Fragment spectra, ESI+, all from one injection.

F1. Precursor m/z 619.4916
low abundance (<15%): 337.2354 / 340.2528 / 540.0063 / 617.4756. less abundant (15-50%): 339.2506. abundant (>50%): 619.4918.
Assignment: Tentative composition C36H68NaO6+. Another ion of the same compound would help confirm this. Estimated probability 0.77. Retention time: 6.0 min.

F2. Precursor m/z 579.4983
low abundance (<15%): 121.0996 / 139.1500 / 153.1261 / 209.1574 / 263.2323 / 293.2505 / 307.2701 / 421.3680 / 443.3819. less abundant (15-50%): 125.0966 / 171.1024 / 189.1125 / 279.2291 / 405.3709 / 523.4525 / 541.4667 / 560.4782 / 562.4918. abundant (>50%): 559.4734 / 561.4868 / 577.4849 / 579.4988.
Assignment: Tentative composition C36H67O5+. Estimated probability 0.80. Retention time: 6.0 min.
Peak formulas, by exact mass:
  121.0996 C9H13+
  125.0966 C8H13O+
  139.1500 C10H19+
  153.1261 C10H17O+
  171.1024 C9H15O3+
  189.1125 C9H17O4+
  279.2291 C18H31O2+
  293.2505 C19H33O2+
  405.3709 C27H49O2+
  421.3680 C27H49O3+
  561.4868 C36H65O4+ loss of H2O
  579.4988 C36H67O5+ precursor

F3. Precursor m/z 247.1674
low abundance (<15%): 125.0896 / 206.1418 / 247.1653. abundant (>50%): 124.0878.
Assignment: Tentative composition C12H19N6+. This scan alone may not settle the call. Estimated probability 0.90. Retention time: 6.0 min.
Peak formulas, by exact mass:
  124.0878 C6H10N3+
  206.1418 C10H16N5+ loss of C2H3N
  247.1653 C12H19N6+ precursor

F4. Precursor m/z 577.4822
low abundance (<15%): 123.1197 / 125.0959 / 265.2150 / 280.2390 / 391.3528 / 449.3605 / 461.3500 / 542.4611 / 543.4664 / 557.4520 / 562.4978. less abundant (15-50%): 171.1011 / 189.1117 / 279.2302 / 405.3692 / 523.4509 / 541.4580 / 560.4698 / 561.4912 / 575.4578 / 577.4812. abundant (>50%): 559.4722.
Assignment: Tentative composition C36H65O5+. Estimated probability 0.68. Retention time: 6.0 min.
Peak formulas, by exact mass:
  125.0959 C8H13O+
  171.1011 C9H15O3+
  189.1117 C9H17O4+
  265.2150 C17H29O2+
  279.2302 C18H31O2+
  391.3528 C26H47O2+
  405.3692 C27H49O2+
  449.3605 C28H49O4+
  523.4509 C36H59O2+ loss of 3 H2O
  541.4580 C36H61O3+ loss of 2 H2O
  559.4722 C36H63O4+ loss of H2O
  577.4812 C36H65O5+ precursor

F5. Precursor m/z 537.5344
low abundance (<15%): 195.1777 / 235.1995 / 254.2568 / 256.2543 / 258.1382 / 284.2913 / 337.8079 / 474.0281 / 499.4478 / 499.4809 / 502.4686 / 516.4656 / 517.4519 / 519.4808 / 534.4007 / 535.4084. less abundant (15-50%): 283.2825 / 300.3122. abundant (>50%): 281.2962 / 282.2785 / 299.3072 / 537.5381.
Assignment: Tentative composition C34H69N2O2+. Likely class: Fatty Acyls. Estimated probability 0.55. Retention time: 6.0 min.
Candidates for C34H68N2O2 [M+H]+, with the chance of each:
  N-[2-(hexadecanoylamino)ethyl]hexadecanamide, CCCCCCCCCCCCCCCC(=O)NCCNC(=O)CCCCCCCCCCCCCCC, p=0.22
  none of these, p=0.78
Peak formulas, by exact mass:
  281.2962 C18H37N2+
  282.2785 C18H36NO+
  299.3072 C18H39N2O+
  537.5381 C34H69N2O2+ precursor

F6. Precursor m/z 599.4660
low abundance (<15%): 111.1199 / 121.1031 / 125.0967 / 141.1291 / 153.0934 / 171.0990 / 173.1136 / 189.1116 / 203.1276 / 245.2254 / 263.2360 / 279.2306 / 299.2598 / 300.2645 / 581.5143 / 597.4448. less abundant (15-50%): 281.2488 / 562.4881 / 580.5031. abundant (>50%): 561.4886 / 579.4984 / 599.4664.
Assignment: Tentative composition C36H64NaO5+. Another ion of the same compound would help confirm this. Much of the strong signal is not assigned to this ion. Retention time: 6.1 min.

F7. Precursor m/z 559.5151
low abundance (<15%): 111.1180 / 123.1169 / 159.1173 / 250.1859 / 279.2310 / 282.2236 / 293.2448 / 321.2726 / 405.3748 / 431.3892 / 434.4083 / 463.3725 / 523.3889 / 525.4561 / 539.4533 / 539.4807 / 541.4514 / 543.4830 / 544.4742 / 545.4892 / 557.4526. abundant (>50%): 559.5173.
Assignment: Ion formula C34H68N2NaO2+; adduct and structure open. Another ion of the same compound would help confirm this. Retention time: 6.1 min.

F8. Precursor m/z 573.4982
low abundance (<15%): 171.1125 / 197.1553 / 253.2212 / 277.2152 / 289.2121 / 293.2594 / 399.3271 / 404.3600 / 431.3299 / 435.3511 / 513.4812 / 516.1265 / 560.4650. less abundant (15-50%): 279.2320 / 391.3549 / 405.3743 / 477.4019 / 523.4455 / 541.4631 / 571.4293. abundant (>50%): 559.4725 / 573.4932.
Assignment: Losses from the precursor: C2H4O2 to 513.4812. No formula scored well. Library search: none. Retention time: 6.1 min.

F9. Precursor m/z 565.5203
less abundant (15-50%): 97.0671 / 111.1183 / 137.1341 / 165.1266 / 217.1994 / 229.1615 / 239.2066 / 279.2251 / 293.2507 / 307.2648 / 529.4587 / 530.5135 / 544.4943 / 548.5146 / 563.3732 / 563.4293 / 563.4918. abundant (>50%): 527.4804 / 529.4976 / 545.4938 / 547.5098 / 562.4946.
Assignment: Tentative composition C36H69O4+. Retention time: 6.2 min.

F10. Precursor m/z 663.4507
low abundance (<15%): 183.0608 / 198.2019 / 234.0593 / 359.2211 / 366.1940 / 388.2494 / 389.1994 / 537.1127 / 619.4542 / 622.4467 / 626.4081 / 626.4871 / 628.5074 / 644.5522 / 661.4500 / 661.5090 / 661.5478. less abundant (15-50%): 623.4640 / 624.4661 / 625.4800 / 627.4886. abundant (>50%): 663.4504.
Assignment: Tentative composition C42H64O4P+. This scan alone may not settle the call. Retention time: 6.2 min.

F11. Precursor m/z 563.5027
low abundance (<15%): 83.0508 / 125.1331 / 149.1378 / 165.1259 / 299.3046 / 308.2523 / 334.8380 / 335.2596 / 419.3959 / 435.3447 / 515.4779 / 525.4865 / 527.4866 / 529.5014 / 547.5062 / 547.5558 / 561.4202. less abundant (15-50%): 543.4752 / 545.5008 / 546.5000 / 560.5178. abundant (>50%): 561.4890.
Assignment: Tentative composition C36H67O4+. Retention time: 6.2 min.

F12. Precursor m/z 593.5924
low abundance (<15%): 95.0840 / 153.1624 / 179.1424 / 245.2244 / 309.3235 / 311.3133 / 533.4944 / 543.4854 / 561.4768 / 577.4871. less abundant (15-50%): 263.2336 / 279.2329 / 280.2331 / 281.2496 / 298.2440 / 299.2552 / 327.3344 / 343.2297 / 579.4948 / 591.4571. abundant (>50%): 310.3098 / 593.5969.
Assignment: Tentative composition C38H77N2O2+. This scan alone may not settle the call. Retention time: 6.2 min.

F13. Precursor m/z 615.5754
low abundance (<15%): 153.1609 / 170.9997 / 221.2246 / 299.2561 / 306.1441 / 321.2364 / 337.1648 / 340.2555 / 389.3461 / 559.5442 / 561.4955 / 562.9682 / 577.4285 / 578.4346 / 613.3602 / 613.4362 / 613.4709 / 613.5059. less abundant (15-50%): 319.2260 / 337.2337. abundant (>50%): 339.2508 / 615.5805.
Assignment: Tentative composition C38H76N2NaO2+. Another ion of the same compound would help confirm this. Much of the strong signal is not assigned to this ion. Retention time: 6.3 min.

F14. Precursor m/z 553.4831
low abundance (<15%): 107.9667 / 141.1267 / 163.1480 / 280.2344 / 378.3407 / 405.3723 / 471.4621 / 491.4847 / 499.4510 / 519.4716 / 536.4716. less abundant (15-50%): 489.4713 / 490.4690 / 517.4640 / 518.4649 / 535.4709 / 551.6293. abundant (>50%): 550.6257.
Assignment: Tentative composition C34H65O5+. Much of the strong signal is not assigned to this ion. Retention time: 6.3 min.

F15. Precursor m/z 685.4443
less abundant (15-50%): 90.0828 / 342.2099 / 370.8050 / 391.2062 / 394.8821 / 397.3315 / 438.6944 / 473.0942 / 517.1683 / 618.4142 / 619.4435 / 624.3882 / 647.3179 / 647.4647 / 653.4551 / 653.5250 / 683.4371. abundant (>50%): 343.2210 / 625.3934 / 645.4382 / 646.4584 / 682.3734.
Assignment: Tentative composition C42H63NaO4P+. Another ion of the same compound would help confirm this. Retention time: 6.3 min.

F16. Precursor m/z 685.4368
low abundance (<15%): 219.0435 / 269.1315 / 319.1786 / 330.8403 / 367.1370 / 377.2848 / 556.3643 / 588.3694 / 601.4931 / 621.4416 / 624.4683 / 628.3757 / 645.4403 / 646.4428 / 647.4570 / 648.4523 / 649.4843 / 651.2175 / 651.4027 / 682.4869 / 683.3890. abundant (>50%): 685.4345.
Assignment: Ion formula C42H63NaO4P+; adduct and structure open. Another ion of the same compound would help confirm this. Retention time: 6.3 min.

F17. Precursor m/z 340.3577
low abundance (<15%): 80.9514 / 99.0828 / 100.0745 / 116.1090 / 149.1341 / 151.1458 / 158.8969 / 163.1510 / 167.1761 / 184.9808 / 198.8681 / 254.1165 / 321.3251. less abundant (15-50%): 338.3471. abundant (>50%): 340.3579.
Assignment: Tentative composition C22H46NO+. This scan alone may not settle the call. Retention time: 6.4 min.

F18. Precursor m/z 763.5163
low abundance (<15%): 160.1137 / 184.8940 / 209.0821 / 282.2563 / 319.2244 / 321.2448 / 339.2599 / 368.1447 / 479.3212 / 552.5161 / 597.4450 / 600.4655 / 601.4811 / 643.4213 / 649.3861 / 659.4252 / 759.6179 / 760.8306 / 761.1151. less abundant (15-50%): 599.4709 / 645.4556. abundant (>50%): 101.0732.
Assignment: Tentative composition C42H77NaO8P+. Another ion of the same compound would help confirm this. Retention time: 6.4 min.

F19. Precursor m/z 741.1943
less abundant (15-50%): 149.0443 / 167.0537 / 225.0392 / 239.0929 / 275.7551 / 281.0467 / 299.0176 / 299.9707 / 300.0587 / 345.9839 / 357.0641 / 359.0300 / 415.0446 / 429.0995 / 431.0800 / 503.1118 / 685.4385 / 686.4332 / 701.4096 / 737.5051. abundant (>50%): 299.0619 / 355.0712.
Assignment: Reads as siloxane background ion. This scan alone may not settle the call. Estimated probability 0.93. Retention time: 6.4 min.

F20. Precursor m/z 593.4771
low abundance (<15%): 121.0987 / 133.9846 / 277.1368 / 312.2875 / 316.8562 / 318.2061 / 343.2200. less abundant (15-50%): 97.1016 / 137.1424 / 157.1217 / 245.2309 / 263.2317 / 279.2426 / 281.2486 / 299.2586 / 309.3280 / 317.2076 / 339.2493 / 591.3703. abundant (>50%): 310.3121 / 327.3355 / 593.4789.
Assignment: Low-mass fragments fit 97.1016 C7H13+. No formula scored well. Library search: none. Retention time: 6.4 min.

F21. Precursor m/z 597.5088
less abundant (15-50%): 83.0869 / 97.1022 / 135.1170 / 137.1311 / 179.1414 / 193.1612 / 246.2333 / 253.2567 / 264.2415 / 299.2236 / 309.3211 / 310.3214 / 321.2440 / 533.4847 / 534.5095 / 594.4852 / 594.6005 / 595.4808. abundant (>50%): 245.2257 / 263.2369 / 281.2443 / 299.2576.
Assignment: Tentative composition C36H69O6+. This scan alone may not settle the call. Estimated probability 0.77. Retention time: 6.5 min.
Peak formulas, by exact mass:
  83.0869 C6H11+
  97.1022 C7H13+
  135.1170 C10H15+
  137.1311 C10H17+
  179.1414 C12H19O+
  245.2257 C18H29+
  263.2369 C18H31O+
  281.2443 C18H33O2+
  299.2236 C17H31O4+
  299.2576 C18H35O3+
  321.2440 C20H33O3+

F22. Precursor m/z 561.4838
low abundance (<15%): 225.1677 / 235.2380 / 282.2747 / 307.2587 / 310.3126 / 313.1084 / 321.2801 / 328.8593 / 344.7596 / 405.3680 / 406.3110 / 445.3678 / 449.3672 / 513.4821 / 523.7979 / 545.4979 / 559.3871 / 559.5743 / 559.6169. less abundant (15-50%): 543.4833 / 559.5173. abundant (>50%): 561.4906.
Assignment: Tentative composition C36H65O4+. This scan alone may not settle the call. Retention time: 6.5 min.

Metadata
Organism: Homo sapiens
Instrument: maXis
Preparation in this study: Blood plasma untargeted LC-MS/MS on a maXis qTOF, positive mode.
Method: LC-MS/MS positive mode maXis
Treatment: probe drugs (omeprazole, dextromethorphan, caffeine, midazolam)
Time: 360 min after dosing
Clinical group: after antibiotics
Material: blood plasma
Study: INN - Drug Metabolism Blood
Accession: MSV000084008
